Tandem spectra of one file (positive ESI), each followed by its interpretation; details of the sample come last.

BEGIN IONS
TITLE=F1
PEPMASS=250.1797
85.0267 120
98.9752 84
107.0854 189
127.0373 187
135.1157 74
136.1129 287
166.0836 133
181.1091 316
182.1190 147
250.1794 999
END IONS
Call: Ion formula C15H24NO2+; adduct and structure open. It comes off at 2.7 min.

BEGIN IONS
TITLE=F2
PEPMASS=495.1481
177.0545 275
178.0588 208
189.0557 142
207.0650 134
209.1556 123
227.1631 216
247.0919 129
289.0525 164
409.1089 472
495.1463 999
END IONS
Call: Best ion formula, uncertain: C21H28NaO12+. A better scan would help confirm this. Estimated probability 0.78. It comes off at 2.9 min.
Chance of each structure for C21H28O12 [M+Na]+: COc1cc(C=CC(=O)OCC2OC(OC(C)(C)C(=O)O)C(O)C(O)C2O)cc(OC)c1O, p=28%; other, p=72%
Peaks: 177.0545 = C10H9O3+; 189.0557 = C11H9O3+; 207.0650 = C11H11O4+; 247.0919 = C12H16NaO4+; 495.1463 = C21H28NaO12+ (precursor)

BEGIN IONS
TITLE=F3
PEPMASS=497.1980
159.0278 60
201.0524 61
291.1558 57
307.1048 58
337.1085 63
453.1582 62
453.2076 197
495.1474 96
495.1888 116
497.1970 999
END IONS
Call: C22H34NaO11+; most likely C22H34O11 as [M+Na]+. No structure assigned. A better scan would help confirm this. Estimated probability 0.73. It comes off at 2.8 min.
Peaks: 159.0278 = C6H7O5+; 201.0524 = C10H10NaO3+; 291.1558 = C15H24NaO4+; 337.1085 = C11H22NaO10+; 453.2076 = C21H34NaO9+ (loss of CO2); 497.1970 = C22H34NaO11+ (precursor)

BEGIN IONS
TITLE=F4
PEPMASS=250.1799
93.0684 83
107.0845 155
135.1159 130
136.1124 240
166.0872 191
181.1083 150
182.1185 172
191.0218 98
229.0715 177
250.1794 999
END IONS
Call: C15H24NO2+; most likely C15H23NO2 as [M+H]+. No structure assigned. Estimated probability 0.81. It comes off at 2.7 min.
Peaks: 93.0684 = C7H9+; 107.0845 = C8H11+; 135.1159 = C10H15+; 136.1124 = C9H14N+; 166.0872 = C9H12NO2+ (loss of C6H12); 182.1185 = C10H16NO2+ (loss of C5H8); 250.1794 = C15H24NO2+ (precursor)

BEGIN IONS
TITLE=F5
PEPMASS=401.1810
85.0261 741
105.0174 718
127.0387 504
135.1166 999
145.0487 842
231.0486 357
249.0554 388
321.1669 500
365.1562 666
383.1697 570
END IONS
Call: C19H29O9+; most likely C19H28O9 as [M+H]+. No structure assigned. Estimated probability 0.78. It comes off at 2.7 min.
Peaks: 105.0174 = C3H5O4+; 127.0387 = C6H7O3+; 135.1166 = C10H15+; 145.0487 = C6H9O4+; 231.0486 = C9H11O7+; 321.1669 = C18H25O5+ (loss of CH4O4); 365.1562 = C19H25O7+ (loss of 2 H2O); 383.1697 = C19H27O8+ (loss of H2O)

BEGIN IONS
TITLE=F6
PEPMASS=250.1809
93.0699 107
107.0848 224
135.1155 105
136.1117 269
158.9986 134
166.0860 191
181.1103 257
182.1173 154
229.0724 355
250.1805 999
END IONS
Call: C15H24NO2+; most likely C15H23NO2 as [M+H]+. No structure assigned. Estimated probability 0.80. It comes off at 2.6 min.
Peaks: 93.0699 = C7H9+; 107.0848 = C8H11+; 135.1155 = C10H15+; 136.1117 = C9H14N+; 166.0860 = C9H12NO2+ (loss of C6H12); 182.1173 = C10H16NO2+ (loss of C5H8); 250.1805 = C15H24NO2+ (precursor)

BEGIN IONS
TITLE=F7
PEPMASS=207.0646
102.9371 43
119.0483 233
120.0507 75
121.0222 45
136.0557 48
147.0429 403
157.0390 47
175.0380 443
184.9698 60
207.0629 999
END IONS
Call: Tentatively Sinapic acid, COc1cc(C=CC(=O)O)cc(OC)c1O (C11H12O5, [M+H-H2O]+). A better scan would help confirm this. Estimated probability 0.61. It comes off at 2.9 min.
Chance of each structure for C11H12O5 [M+H-H2O]+: Sinapic acid, COc1cc(C=CC(=O)O)cc(OC)c1O, p=61%; other, p=39%
Peaks: 119.0483 = C8H7O+ (loss of C3H4O3); 147.0429 = C9H7O2+ (loss of C2H4O2); 175.0380 = C10H7O3+ (loss of CH4O); 207.0629 = C11H11O4+ (precursor)

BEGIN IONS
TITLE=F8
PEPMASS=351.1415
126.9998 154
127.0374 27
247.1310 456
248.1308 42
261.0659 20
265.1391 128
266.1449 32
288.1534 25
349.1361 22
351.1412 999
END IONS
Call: C16H24NaO7+; most likely C16H24O7 as [M+Na]+. No structure assigned. Estimated probability 0.85. It comes off at 2.7 min.
Peaks: 126.9998 = C3H4NaO4+; 265.1391 = C13H22NaO4+ (loss of C3H2O3)

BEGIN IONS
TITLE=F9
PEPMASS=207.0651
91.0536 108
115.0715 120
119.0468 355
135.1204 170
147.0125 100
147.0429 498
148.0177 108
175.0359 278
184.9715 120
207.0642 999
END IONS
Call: C11H11O4+; most likely C11H10O4 as [M+H]+. No structure assigned. It comes off at 2.9 min.

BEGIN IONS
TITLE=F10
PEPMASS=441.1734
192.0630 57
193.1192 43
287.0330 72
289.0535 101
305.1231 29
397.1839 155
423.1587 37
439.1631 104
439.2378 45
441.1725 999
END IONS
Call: Best ion formula, uncertain: C19H30NaO10+. It comes off at 2.7 min.

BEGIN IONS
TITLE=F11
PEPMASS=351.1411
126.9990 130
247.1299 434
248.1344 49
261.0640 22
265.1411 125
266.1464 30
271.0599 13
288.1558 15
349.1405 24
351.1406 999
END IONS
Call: C16H24NaO7+; most likely C16H24O7 as [M+Na]+. No structure assigned. Estimated probability 0.87. It comes off at 2.7 min.
Peaks: 126.9990 = C3H4NaO4+; 247.1299 = C13H20NaO3+; 265.1411 = C13H22NaO4+ (loss of C3H2O3); 351.1406 = C16H24NaO7+ (precursor)

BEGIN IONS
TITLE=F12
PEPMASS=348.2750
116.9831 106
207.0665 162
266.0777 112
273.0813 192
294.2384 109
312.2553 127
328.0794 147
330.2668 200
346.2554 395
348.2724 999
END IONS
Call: Best ion formula, uncertain: C18H38NO5+. This spectrum alone may not be enough to confirm it. It comes off at 2.6 min.

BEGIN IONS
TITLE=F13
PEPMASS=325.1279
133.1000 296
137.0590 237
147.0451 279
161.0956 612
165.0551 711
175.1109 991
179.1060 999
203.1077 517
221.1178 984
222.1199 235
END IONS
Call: C16H21O7+; most likely C16H20O7 as [M+H]+. No structure assigned. Estimated probability 0.80. It comes off at 2.9 min.
Peaks: 133.1000 = C10H13+; 137.0590 = C8H9O2+; 147.0451 = C9H7O2+; 161.0956 = C11H13O+; 165.0551 = C9H9O3+; 175.1109 = C12H15O+; 179.1060 = C11H15O2+; 203.1077 = C13H15O2+; 221.1178 = C13H17O3+

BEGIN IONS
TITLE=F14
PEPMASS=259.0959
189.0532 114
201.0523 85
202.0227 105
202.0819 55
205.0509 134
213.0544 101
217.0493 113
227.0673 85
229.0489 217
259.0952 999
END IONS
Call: Ion formula C15H15O4+; adduct and structure open. It comes off at 2.9 min.

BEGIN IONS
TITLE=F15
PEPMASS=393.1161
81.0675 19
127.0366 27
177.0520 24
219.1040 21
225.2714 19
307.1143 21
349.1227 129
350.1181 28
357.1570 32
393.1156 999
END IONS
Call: Best ion formula, uncertain: C17H22NaO9+. Another ion of the same compound would help confirm this. Estimated probability 0.69. It comes off at 2.7 min.
Peaks: 127.0366 = C4H8NaO3+; 177.0520 = C8H10NaO3+; 307.1143 = C14H20NaO6+ (loss of C3H2O3); 349.1227 = C16H22NaO7+ (loss of CO2); 393.1156 = C17H22NaO9+ (precursor)

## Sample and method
Organism: Citrus sinensis
Instrument: maXis 4G
Preparation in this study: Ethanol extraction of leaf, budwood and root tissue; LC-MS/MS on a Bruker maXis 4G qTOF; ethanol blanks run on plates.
Disease rating: 3.5
Strain: Valencia scion
Setting: orchard grove
Genotype: rootstock Swingle
Extract: ethanol
Material: Leaf
Dataset: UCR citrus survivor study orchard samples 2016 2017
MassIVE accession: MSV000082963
